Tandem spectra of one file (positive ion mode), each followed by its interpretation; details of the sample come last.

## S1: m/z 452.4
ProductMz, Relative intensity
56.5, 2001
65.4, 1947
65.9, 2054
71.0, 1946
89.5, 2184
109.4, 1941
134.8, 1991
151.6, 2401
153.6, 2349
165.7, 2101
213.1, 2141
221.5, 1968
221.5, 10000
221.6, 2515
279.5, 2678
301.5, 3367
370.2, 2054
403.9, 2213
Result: Composition C24H54NO6+; not identified further. This scan alone may not settle the call. The spectrum may be mixed. Retention 224 s. Collision energy 30.

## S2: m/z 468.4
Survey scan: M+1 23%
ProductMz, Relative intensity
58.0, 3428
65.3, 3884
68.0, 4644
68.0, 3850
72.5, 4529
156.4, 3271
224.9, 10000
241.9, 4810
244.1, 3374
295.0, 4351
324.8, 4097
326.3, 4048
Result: Best ion formula, uncertain: C24H54NO7+. This scan alone may not settle the call. Retention 225 s. Collision energy 30.

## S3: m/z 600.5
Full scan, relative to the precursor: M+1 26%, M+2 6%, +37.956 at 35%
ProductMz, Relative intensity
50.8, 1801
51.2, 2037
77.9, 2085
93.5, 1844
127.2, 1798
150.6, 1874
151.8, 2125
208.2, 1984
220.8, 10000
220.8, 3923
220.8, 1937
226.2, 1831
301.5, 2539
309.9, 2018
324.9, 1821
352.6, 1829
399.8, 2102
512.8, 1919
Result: Composition C30H66NO10+; not identified further. This scan alone may not settle the call. Retention 227 s. Collision energy 30.

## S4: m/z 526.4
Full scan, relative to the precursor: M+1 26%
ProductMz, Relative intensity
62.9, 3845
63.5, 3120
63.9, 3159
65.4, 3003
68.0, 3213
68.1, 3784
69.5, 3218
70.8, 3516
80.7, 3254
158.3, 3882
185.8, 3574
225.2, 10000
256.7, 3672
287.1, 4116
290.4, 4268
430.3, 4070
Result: Composition C27H60NO8+; not identified further. This scan alone may not settle the call. Retention 222 s. Collision energy 30.

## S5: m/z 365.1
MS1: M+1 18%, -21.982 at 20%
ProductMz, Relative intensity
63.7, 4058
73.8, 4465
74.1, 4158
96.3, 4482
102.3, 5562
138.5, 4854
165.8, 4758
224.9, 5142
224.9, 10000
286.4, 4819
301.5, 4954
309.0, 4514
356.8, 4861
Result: Composition C20H22NaO5+; not identified further. This ion alone may not settle the call. Retention 225 s. Collision energy 30.

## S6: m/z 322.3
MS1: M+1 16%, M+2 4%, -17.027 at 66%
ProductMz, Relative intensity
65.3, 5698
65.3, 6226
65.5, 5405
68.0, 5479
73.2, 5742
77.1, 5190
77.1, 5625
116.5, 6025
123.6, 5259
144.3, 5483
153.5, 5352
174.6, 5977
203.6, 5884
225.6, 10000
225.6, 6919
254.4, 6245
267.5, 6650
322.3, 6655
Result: Likely siloxane background ion. This scan alone may not settle the call. (p = 0.93). Retention 224 s. Collision energy 30.

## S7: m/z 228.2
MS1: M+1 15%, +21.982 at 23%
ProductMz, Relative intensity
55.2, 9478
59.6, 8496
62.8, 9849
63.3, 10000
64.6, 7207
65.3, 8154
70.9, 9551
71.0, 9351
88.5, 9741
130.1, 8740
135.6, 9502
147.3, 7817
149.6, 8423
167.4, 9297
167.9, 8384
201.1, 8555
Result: Composition C13H26NO2+; not identified further. This scan alone may not settle the call. Retention 224 s. Collision energy 30.

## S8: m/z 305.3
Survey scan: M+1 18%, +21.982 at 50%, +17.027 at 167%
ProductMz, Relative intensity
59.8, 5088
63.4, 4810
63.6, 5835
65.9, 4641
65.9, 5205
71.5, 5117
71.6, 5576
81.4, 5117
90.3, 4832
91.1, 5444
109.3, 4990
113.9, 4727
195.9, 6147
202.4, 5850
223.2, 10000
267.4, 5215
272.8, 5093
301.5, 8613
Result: Best ion formula, uncertain: C17H37O4+. This scan alone may not settle the call. Retention 227 s. Collision energy 30.

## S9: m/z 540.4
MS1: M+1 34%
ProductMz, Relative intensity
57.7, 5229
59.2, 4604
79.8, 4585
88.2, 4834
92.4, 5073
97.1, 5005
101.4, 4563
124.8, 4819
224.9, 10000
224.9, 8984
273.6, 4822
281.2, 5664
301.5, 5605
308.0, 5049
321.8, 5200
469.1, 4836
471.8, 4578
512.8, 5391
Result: Composition C28H62NO8+; not identified further. This scan alone may not settle the call. Retention 228 s. Collision energy 30.

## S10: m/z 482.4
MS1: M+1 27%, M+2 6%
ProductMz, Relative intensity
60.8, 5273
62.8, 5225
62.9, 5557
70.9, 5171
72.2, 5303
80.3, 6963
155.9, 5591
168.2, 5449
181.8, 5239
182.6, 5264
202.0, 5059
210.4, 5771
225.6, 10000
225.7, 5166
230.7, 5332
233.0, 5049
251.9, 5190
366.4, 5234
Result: Composition C25H56NO7+; not identified further. This scan alone may not settle the call. Retention 224 s. Collision energy 30.

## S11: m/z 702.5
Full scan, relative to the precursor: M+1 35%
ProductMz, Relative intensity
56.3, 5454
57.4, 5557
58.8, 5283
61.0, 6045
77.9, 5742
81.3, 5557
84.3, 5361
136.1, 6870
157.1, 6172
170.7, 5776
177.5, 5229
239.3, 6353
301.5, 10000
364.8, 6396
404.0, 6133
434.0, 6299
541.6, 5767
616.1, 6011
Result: Best ion formula, uncertain: C35H76NO12+. This scan alone may not settle the call. Retention 223 s. Collision energy 30.

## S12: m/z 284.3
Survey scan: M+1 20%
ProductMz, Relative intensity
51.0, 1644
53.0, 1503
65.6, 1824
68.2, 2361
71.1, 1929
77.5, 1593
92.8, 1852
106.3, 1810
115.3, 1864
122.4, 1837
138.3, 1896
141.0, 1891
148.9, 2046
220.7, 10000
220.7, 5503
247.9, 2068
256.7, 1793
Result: Best ion formula, uncertain: C18H38NO+. This ion alone may not settle the call. Retention 224 s. Collision energy 30.

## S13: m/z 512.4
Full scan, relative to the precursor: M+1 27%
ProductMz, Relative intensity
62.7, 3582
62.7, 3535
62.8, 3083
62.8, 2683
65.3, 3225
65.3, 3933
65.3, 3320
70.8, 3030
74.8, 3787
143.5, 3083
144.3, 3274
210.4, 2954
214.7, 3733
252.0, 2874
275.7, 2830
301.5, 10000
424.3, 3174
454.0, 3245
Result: Composition C26H58NO8+; not identified further. This scan alone may not settle the call. Retention 223 s. Collision energy 30.

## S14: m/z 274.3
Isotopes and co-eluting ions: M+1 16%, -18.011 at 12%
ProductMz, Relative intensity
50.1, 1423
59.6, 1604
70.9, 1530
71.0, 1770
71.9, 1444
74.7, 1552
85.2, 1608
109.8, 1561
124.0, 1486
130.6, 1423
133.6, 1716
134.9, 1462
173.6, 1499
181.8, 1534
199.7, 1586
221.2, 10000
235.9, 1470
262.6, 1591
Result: Composition C16H36NO2+; not identified further. This scan alone may not settle the call. Retention 226 s. Collision energy 30.

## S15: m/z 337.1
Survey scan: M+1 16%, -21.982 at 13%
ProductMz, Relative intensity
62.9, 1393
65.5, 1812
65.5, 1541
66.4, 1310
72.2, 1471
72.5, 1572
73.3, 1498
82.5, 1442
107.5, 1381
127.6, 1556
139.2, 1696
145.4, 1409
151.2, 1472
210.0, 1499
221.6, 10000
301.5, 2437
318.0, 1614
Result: Best ion formula, uncertain: C18H18NaO5+. This ion alone may not settle the call. Retention 223 s. Collision energy 30.

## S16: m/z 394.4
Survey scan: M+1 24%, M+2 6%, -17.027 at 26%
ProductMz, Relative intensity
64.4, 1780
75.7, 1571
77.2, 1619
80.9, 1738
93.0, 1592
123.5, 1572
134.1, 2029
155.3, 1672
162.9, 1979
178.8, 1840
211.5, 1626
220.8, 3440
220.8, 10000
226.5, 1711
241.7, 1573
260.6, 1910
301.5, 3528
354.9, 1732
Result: Composition C21H48NO5+; not identified further. This scan alone may not settle the call. Retention 227 s. Collision energy 30.

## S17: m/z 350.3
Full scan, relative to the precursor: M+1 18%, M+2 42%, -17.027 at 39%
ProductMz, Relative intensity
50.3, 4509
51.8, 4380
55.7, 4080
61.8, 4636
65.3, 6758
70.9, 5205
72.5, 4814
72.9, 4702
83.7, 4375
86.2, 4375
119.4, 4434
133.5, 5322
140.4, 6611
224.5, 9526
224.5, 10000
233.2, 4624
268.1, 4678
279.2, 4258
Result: Best ion formula, uncertain: C19H44NO4+. This scan alone may not settle the call. Retention 226 s. Collision energy 30.

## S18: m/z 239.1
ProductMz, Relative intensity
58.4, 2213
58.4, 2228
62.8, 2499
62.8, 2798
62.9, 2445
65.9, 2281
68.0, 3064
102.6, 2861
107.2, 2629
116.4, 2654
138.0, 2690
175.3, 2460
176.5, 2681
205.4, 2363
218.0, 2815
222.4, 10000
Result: Composition C10H23O6+; not identified further. This scan alone may not settle the call. The spectrum may be mixed. Retention 225 s. Collision energy 30.

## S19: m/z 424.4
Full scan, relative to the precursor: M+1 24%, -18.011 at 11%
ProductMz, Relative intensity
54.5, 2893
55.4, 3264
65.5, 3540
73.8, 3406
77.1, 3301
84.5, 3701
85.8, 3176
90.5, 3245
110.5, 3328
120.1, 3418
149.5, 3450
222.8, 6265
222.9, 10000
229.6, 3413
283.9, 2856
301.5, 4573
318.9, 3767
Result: Best ion formula, uncertain: C22H50NO6+. This scan alone may not settle the call. Retention 226 s. Collision energy 30.

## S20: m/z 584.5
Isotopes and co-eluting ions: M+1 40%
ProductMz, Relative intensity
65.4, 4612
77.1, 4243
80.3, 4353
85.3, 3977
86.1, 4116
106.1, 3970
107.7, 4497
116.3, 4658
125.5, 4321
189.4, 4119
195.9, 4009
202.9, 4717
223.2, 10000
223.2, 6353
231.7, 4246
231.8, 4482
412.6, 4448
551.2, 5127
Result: Composition C30H66NO9+; not identified further. This scan alone may not settle the call. Retention 227 s. Collision energy 30.

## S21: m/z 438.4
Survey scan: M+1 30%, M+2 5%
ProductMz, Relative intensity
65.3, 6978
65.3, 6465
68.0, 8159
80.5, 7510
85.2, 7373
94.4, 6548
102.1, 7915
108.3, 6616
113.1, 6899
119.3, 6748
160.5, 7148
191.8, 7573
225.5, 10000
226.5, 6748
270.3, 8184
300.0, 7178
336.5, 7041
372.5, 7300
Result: Composition C23H52NO6+; not identified further. This scan alone may not settle the call. Retention 227 s. Collision energy 30.

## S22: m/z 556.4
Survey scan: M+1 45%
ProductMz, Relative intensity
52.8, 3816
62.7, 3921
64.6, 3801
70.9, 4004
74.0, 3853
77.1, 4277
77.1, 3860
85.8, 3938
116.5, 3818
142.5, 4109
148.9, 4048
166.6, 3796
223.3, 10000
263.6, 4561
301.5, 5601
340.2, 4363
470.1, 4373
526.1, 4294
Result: Composition C28H62NO9+; not identified further. This scan alone may not settle the call. Retention 226 s. Collision energy 30.

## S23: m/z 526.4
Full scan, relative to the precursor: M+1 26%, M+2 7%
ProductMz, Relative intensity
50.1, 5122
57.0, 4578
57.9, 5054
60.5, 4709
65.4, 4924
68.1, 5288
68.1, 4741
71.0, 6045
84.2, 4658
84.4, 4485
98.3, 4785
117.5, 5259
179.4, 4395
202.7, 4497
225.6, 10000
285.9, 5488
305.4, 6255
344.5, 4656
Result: Composition C27H60NO8+; not identified further. This scan alone may not settle the call. Retention 227 s. Collision energy 30.

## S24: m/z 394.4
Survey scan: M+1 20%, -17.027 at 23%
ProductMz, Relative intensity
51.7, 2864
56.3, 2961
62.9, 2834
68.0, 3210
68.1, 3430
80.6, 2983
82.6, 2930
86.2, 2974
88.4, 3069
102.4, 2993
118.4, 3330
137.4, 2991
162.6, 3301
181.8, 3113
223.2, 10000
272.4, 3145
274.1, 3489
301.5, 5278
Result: Composition C21H48NO5+; not identified further. This scan alone may not settle the call. Retention 222 s. Collision energy 30.

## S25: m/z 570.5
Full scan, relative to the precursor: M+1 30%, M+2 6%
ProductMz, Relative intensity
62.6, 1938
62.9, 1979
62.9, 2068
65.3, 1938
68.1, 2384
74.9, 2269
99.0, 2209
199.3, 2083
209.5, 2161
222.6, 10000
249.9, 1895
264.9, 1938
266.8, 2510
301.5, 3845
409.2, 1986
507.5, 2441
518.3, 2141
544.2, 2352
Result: Composition C29H64NO9+; not identified further. This scan alone may not settle the call. Retention 226 s. Collision energy 30.

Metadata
Mass spectrometer: Thermo Q Exactive HF-X Orbitrap
Sample: method: reversed phase C30, polarity switching; run type: pooled QC; sample source: Plasma VLDL Fraction; material: Blood (plasma); chromatography: Reversed phase; Thermo Accucore C30 (150 x 2.1 mm, 2.6 µm); sec fraction: QC Pool
Title: Lipidomics characterization from plasma VLDL fractions isolated from human PNPLA3 wild type and human PNPLA3(I148M) knock in mice.
